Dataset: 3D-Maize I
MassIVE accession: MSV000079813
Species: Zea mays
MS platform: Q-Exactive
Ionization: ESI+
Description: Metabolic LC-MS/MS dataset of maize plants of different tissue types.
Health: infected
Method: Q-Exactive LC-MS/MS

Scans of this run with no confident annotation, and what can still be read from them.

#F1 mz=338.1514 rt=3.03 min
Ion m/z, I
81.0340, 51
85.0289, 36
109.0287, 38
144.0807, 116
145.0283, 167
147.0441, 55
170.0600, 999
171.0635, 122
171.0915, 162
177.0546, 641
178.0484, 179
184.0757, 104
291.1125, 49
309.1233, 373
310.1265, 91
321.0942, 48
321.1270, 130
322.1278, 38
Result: Small ions: 171.0915 C11H11N2+, 144.0807 C10H10N+, 81.0340 C5H5O+. No confident formula. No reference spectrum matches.

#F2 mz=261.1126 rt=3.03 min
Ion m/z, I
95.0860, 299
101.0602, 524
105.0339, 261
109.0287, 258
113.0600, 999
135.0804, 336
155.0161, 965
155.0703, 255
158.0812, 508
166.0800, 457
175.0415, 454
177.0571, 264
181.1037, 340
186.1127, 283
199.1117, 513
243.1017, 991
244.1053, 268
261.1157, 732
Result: Neutral losses: H2O to 243.1017. Small ions: 113.0600 C6H9O2+, 109.0287 C6H5O2+, 101.0602 C5H9O2+, 95.0860 C7H11+. No confident formula. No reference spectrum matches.

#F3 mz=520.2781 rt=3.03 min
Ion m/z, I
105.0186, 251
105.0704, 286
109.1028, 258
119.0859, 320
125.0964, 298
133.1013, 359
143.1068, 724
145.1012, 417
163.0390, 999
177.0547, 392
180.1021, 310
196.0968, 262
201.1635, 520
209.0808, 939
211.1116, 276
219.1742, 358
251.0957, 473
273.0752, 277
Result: Tentative composition C25H38N5O7+. The call may need more than this one scan.
Peak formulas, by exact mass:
251.0957 = C16H13NO2+•
219.1742 = C15H23O+
211.1116 = C15H15O+
209.0808 = C11H13O4+
201.1635 = C15H21+
196.0968 = C10H14NO3+
180.1021 = C10H14NO2+
177.0547 = C10H9O3+
163.0390 = C9H7O3+
145.1012 = C11H13+
143.1068 = C8H15O2+
133.1013 = C10H13+
125.0964 = C8H13O+
119.0859 = C9H11+
105.0704 = C8H9+
105.0186 = C3H5O4+

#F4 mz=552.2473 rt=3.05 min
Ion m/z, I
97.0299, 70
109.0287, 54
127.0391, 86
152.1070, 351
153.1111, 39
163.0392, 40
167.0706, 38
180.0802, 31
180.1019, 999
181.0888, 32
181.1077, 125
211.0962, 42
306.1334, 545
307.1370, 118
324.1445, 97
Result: Small ions: 127.0391 C6H7O3+, 109.0287 C6H5O2+. No confident formula. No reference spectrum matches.

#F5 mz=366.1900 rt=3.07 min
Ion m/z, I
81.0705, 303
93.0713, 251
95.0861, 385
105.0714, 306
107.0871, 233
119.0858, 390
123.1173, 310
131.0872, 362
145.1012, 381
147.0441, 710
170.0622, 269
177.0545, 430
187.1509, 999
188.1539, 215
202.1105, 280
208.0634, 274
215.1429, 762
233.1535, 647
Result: Small ions: 145.1012 C11H13+, 123.1173 C9H15+, 119.0858 C9H11+, 95.0861 C7H11+, 81.0705 C6H9+. No confident formula. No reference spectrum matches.

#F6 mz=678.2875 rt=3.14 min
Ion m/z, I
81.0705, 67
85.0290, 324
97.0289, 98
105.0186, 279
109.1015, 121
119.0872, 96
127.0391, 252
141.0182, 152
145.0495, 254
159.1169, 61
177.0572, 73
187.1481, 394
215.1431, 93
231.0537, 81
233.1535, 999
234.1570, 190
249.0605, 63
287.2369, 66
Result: Small ions: 159.1169 C12H15+, 127.0391 C6H7O3+, 109.1015 C8H13+, 105.0186 C3H5O4+, 97.0289 C5H5O2+, 85.0290 C4H5O2+, 81.0705 C6H9+. No confident formula. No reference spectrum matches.

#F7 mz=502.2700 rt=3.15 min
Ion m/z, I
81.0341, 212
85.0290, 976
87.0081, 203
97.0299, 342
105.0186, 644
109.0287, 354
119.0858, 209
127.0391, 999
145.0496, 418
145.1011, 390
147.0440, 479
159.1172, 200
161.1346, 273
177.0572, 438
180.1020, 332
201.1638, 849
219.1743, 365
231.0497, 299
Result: Small ions: 159.1172 C12H15+, 145.1011 C11H13+, 127.0391 C6H7O3+, 119.0858 C9H11+, 109.0287 C6H5O2+, 105.0186 C3H5O4+, 87.0081 C3H3O3+, 85.0290 C4H5O2+, 81.0341 C5H5O+. No confident formula. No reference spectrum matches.

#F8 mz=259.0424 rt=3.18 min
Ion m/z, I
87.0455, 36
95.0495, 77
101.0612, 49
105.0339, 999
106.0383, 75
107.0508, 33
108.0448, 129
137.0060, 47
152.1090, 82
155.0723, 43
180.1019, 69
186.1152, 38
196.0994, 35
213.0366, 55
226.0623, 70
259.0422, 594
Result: Formula candidates: C14H11O3S+, score 0.54. The first would be C14H10O3S as [M+H]+. Assuming C14H11O3S+: main product ions: 213.0366 C13H9OS+, 137.0060 C7H5OS+, 105.0339 C7H5O+, 95.0495 C6H7O+. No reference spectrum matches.

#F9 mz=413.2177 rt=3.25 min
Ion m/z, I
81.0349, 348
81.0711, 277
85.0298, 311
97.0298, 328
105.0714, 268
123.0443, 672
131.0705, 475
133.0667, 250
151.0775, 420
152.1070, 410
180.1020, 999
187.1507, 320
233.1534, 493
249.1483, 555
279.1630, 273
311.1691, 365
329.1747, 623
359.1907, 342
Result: Tentative composition C21H33O8+. Another ion of the same compound would help confirm this.

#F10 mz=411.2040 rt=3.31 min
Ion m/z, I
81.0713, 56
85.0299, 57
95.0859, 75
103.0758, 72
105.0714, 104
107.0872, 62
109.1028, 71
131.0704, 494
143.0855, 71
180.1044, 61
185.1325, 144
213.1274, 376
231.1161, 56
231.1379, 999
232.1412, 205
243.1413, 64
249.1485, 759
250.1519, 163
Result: Small ions: 143.0855 C11H11+, 131.0704 C6H11O3+, 103.0758 C5H11O2+, 95.0859 C7H11+. No confident formula. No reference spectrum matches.

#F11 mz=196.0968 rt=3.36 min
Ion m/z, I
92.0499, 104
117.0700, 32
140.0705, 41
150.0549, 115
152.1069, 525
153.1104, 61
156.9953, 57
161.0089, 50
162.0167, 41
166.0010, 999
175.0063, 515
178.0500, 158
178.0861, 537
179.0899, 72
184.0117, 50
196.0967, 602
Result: Tentative composition C10H14NO3+. The call may need more than this one scan.

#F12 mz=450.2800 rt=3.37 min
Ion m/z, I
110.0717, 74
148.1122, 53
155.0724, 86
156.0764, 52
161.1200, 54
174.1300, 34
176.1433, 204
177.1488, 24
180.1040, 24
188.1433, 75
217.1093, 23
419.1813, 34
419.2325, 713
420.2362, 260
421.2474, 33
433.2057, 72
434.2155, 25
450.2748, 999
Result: Small ions: 156.0764 C6H10N3O2+, 148.1122 C10H14N+, 110.0717 C5H8N3+. No confident formula. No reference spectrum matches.

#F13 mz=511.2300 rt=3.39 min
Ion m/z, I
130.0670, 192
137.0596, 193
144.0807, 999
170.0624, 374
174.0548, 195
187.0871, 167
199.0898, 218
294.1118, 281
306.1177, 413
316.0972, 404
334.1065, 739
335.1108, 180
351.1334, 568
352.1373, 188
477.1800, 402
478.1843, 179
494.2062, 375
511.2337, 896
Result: Neutral losses: NH3 to 494.2062. Small ions: 144.0807 C10H10N+. No confident formula. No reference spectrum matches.

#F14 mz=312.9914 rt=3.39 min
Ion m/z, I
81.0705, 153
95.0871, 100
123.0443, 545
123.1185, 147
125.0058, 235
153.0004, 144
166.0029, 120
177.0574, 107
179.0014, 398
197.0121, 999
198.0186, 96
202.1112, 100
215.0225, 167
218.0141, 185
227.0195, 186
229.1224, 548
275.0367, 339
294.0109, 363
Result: Small ions: 81.0705 C6H9+. No confident formula. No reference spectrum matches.

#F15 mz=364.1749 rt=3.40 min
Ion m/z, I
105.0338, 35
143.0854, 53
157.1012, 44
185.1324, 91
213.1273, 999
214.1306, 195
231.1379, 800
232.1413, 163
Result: C19H26NO6+; most likely C19H22O6 as [M+NH4]+. No structure assigned.
Peak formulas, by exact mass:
231.1379 = C15H19O2+
213.1273 = C15H17O+
185.1324 = C14H17+
157.1012 = C12H13+
143.0854 = C11H11+

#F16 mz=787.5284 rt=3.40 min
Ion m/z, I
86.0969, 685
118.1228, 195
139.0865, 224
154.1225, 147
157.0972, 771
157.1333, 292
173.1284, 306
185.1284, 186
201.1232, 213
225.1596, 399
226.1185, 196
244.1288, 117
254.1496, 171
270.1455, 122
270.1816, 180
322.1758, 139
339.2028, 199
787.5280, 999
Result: C37H71N8O10+; most likely C37H70N8O10 as [M+H]+. No structure assigned.
Peak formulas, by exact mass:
787.5280 = C37H71N8O10+ precursor
270.1816 = C13H24N3O3+
270.1455 = C12H20N3O4+
254.1496 = C12H20N3O3+
226.1185 = C10H16N3O3+
225.1596 = C12H21N2O2+
201.1232 = C9H17N2O3+
185.1284 = C9H17N2O2+
173.1284 = C8H17N2O2+
157.1333 = C8H17N2O+
157.0972 = C7H13N2O2+
154.1225 = C9H16NO+
139.0865 = C7H11N2O+
118.1228 = C6H16NO+
86.0969 = C5H12N+

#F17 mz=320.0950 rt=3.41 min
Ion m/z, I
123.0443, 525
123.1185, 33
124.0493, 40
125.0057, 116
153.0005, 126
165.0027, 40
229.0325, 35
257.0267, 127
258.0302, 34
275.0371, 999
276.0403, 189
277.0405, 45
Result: Neutral losses: C2H7N to 275.0371. Formula candidates: C16H18NO4S+, score 0.71; C10H19NNaO9+, score 0.12. The first would be C16H17NO4S as [M+H]+. Assuming C16H18NO4S+: assigned ions: 275.0371 C14H11O4S+, 257.0267 C14H9O3S+, 153.0005 C7H5O2S+, 125.0057 C6H5OS+, 123.0443 C7H7O2+. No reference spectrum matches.

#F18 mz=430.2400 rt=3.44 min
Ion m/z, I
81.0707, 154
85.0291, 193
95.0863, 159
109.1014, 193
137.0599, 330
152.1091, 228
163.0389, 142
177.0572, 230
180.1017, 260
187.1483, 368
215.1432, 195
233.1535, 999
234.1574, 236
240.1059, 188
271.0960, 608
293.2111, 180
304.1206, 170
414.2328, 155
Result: Small ions: 109.1014 C8H13+, 95.0863 C7H11+, 85.0291 C4H5O2+, 81.0707 C6H9+. No confident formula. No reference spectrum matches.

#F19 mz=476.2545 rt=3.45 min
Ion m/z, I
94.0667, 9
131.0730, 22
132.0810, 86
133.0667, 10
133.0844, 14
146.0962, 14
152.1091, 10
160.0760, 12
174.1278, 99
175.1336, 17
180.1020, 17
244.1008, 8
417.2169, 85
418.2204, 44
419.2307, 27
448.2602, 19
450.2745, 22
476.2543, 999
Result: Tentative composition C28H34N3O4+.
Peak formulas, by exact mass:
476.2543 = C28H34N3O4+ precursor
448.2602 = C27H34N3O3+
417.2169 = C26H29N2O3+
180.1020 = C10H14NO2+
174.1278 = C12H16N+
160.0760 = C10H10NO+
146.0962 = C10H12N+
132.0810 = C9H10N+
131.0730 = C9H9N+•

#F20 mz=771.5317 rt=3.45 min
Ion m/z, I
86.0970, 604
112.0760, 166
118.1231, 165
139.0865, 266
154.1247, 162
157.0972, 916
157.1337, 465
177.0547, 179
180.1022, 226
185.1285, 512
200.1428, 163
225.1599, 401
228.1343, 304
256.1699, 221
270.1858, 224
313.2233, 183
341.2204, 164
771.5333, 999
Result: Small ions: 157.1337 C8H17N2O+, 118.1231 C6H16NO+, 112.0760 C6H10NO+, 86.0970 C5H12N+. No confident formula. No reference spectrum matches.

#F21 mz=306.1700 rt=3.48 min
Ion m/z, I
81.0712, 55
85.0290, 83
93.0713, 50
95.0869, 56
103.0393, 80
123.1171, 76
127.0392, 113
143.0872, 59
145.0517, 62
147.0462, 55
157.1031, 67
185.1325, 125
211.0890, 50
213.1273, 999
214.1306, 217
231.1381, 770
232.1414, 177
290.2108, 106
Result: Neutral losses: C2H5NO2 to 231.1381. Formula candidates: C17H24NO4+, score 0.72. Assuming C17H24NO4+: assigned ions: 231.1381 C15H19O2+, 213.1273 C15H17O+, 185.1325 C14H17+, 127.0392 C6H7O3+, 123.1171 C9H15+, 103.0393 C4H7O3+, 85.0290 C4H5O2+. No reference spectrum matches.

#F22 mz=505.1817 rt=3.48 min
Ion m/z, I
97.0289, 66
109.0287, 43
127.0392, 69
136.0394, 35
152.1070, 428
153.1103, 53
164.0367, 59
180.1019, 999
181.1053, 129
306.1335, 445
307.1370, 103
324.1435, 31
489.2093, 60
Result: Small ions: 127.0392 C6H7O3+, 97.0289 C5H5O2+. No confident formula. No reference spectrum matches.

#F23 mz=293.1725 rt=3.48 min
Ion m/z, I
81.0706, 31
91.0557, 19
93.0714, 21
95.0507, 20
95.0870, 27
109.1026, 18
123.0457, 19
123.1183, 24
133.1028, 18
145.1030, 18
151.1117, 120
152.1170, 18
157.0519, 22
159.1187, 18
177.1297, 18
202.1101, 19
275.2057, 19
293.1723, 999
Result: Tentative composition C15H26NaO4+. The call may need more than this one scan.

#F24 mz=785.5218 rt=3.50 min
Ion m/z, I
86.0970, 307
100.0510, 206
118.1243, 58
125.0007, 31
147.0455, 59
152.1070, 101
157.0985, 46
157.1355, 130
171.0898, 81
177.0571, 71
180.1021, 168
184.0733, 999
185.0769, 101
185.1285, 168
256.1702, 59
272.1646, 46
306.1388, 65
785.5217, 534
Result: Small ions: 100.0510 C3H6N3O+, 86.0970 C5H12N+. No confident formula. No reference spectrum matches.

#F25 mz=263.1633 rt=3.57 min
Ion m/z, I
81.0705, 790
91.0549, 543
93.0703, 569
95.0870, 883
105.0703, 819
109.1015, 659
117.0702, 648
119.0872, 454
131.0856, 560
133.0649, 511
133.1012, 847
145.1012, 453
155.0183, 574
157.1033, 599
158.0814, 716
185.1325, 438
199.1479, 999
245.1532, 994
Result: [M+H-H2O]+ of C16H24O4; best candidate, uncertain: CC1CCCC=CC2CC(O)CC2C(O)C=CC(=O)O1.
Peak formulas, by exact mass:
245.1532 = C16H21O2+
199.1479 = C15H19+
185.1325 = C14H17+
145.1012 = C11H13+
133.1012 = C10H13+
133.0649 = C9H9O+
131.0856 = C10H11+
117.0702 = C9H9+
109.1015 = C8H13+
105.0703 = C8H9+
93.0703 = C7H9+
91.0549 = C7H7+
81.0705 = C6H9+
Possible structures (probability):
CC1CCCC=CC2CC(O)CC2C(O)C=CC(=O)O1 as [M+H-H2O]+, p=0.58
CC1CCCC=CC2CC=CC2C(O)C=CC(=O)O1 as [M+H]+, p=0.06
4-epi-8alpha-hydroxy-15-epi-brefeldin C, CC1CCCC=CC2C(O)CCC2C(O)C=CC(=O)O1 as [M+H-H2O]+, p=0.04
none of these, p=0.32
